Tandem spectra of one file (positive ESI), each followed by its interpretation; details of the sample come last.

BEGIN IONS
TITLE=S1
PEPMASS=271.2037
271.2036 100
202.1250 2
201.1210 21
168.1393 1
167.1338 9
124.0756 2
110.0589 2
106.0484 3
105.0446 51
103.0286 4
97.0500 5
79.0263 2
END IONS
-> Not annotated. tR 3.8 min.

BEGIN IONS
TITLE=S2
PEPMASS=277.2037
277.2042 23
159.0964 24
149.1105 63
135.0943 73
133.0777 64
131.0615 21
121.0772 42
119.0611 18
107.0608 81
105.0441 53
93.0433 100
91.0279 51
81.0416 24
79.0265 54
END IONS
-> Small ions: 107.0608 C6H7N2+. tR 4.8 min.

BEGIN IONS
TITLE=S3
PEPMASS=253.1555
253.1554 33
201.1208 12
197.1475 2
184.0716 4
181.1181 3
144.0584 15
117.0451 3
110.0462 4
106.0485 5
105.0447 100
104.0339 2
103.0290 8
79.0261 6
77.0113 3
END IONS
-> Small ions: 105.0447 C6H5N2+. Candidate ion formulas, none certain: C13H21N2O3+ (score 0.32, explains 52%). tR 3.5 min.

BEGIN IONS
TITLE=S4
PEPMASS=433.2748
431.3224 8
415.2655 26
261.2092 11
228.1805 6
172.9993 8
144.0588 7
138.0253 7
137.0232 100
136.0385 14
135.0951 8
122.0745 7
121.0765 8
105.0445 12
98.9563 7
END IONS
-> Small ions: 121.0765 C7H9N2+, 105.0445 C6H5N2+. tR 4.3 min.

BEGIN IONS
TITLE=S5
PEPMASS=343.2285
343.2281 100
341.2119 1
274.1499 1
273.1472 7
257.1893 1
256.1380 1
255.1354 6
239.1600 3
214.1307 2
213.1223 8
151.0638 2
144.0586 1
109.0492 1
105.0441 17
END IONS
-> Small ions: 109.0492 C3H9O4+, 105.0441 C6H5N2+. tR 3.7 min.

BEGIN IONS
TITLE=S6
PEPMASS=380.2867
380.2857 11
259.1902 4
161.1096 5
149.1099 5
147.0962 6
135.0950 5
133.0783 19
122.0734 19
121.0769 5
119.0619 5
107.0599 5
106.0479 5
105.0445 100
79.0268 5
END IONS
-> Small ions: 107.0599 C6H7N2+, 105.0445 C6H5N2+. tR 5.3 min.

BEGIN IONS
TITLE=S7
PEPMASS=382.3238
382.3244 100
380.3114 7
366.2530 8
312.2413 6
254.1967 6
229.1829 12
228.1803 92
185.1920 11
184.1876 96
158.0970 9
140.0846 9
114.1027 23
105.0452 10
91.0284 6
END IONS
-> Small ions: 158.0970 C11H12N+, 91.0284 C5H3N2+. tR 4.1 min.

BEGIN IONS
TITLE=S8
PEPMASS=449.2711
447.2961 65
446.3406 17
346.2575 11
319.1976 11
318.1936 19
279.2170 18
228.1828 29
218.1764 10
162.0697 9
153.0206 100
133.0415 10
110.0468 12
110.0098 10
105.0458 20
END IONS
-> Not annotated. tR 4.3 min.

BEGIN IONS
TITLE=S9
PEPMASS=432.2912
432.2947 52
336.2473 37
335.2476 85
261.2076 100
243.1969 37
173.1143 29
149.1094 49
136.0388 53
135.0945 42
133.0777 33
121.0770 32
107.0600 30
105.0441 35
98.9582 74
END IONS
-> Small ions: 107.0600 C6H7N2+, 105.0441 C6H5N2+. tR 4.3 min.

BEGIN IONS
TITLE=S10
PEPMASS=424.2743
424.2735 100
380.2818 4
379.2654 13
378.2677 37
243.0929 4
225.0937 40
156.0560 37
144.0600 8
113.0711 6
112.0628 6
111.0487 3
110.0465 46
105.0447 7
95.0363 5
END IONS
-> Losses from the precursor: CH2O2 to 378.2677. Small ions: 113.0711 C5H9N2O+, 105.0447 C6H5N2+. Candidate ion formulas, none certain: C21H38N5O2S+ (score 0.17, explains 76%). tR 3.4 min.

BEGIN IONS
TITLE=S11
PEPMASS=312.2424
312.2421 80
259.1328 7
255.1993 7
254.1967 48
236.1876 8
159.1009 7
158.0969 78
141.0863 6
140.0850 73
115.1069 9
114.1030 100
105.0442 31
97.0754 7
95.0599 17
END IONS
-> Small ions: 158.0969 C11H12N+, 105.0442 C6H5N2+, 97.0754 C5H9N2+, 95.0599 C5H7N2+. tR 3.4 min.

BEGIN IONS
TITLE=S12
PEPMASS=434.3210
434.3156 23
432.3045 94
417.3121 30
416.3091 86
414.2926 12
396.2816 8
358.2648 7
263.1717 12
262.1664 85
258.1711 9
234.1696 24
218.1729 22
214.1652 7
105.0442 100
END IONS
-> Losses from the precursor: H2O to 416.3091. Small ions: 105.0442 C6H5N2+. Candidate ion formulas, none certain: C25H44N3OS+ (score 0.26, explains 49%). tR 4.0 min.

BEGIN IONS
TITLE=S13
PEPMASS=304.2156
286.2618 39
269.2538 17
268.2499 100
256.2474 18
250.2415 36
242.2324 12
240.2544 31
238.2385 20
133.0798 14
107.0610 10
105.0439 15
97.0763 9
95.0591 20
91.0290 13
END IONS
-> Small ions: 97.0763 C5H9N2+, 91.0290 C5H3N2+. tR 4.4 min.

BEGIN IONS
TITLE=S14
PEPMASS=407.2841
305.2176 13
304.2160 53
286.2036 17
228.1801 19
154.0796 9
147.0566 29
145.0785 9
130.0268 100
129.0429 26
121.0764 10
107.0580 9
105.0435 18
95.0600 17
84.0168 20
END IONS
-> Small ions: 121.0764 C7H9N2+, 95.0600 C5H7N2+. tR 4.4 min.

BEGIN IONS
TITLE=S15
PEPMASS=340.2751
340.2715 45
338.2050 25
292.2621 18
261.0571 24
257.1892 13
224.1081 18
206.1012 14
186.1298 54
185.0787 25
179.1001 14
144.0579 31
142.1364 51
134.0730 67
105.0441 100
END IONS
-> Small ions: 105.0441 C6H5N2+. tR 3.6 min.

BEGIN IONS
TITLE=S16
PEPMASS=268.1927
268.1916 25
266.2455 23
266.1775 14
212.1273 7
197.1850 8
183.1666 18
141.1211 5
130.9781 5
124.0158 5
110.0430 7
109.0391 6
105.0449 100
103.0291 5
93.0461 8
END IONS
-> Unknown. tR 3.9 min.

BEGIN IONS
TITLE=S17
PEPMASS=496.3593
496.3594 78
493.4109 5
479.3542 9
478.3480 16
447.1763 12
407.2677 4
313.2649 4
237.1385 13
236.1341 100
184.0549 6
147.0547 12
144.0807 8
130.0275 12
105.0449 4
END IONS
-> Losses from the precursor: H2O to 478.3480. Small ions: 144.0807 C10H10N+. tR 4.9 min.

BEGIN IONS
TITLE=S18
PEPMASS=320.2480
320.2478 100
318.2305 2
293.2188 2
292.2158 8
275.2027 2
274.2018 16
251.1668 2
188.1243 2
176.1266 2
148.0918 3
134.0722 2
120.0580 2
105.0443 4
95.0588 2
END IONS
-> Losses from the precursor: C2H4 to 292.2158. Small ions: 105.0443 C6H5N2+. tR 3.7 min.

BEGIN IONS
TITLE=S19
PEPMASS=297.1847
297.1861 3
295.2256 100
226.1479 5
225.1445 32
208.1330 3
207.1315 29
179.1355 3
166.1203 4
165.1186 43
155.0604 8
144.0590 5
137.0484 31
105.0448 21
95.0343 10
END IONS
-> Small ions: 105.0448 C6H5N2+, 95.0343 C3H3N4+. tR 3.5 min.

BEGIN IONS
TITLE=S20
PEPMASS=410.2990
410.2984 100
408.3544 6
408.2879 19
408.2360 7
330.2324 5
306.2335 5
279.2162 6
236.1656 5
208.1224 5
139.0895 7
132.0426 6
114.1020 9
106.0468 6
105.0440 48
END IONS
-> Small ions: 114.1020 C5H12N3+, 105.0440 C6H5N2+. tR 4.5 min.

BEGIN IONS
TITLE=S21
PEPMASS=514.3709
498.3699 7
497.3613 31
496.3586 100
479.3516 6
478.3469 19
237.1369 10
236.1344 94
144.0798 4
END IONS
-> Losses from the precursor: H2O to 496.3586, 2 H2O to 478.3469. tR 4.3 min.

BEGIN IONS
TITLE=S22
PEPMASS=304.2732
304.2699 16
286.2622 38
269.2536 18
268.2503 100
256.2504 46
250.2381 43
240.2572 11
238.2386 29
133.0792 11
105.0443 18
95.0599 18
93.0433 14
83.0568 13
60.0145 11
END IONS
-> Losses from the precursor: H2O to 286.2622, 2 H2O to 268.2503, CH2O2 + H2O to 240.2572. Small ions: 105.0443 C6H5N2+, 95.0599 C5H7N2+. tR 4.4 min.

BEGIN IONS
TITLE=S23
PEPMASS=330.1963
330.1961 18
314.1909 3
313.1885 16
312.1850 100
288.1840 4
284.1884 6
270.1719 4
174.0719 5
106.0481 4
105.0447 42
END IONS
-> Losses from the precursor: H2O to 312.1850. Small ions: 105.0447 C6H5N2+. tR 3.9 min.

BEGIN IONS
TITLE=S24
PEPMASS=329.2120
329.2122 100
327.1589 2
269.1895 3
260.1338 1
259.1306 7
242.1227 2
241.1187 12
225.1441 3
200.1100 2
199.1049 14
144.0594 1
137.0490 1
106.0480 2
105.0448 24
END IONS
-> Losses from the precursor: C2H4O2 to 269.1895. Small ions: 105.0448 C6H5N2+. tR 3.6 min.

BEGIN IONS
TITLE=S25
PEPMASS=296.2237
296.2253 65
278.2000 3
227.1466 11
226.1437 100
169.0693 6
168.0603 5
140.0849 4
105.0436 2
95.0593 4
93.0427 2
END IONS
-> Candidate ion formulas, none certain: C17H30NO3+ (score 0.37, explains 38%). tR 4.4 min.

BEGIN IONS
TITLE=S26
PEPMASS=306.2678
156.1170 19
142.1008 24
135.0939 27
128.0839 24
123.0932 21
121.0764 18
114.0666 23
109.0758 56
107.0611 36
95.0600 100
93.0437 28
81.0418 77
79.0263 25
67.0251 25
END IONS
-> Small ions: 95.0600 C5H7N2+. tR 5.0 min.

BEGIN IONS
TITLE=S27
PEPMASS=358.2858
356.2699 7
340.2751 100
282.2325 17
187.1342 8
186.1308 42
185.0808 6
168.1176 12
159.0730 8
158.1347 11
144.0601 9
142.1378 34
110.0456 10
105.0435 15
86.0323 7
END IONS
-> Losses from the precursor: H2O to 340.2751. tR 3.4 min.

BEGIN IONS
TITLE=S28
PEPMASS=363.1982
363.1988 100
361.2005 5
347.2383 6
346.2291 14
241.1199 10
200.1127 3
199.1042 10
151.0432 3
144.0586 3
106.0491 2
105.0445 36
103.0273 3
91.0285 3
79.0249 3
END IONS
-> Small ions: 105.0445 C6H5N2+, 91.0285 C5H3N2+. tR 3.6 min.

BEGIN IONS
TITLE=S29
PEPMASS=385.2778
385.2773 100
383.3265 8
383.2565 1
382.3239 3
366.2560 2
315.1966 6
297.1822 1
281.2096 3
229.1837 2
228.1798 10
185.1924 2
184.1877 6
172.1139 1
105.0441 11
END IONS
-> Small ions: 105.0441 C6H5N2+. tR 4.0 min.

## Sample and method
Organism or sample type: Xerocomellus atropurpureus
Acquired on: impact HD
Material: mushroom fruiting body tissue
Setting: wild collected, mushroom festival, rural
Extract: methanol
Title: Mount Pisgah Mushrooms 2019 Samples
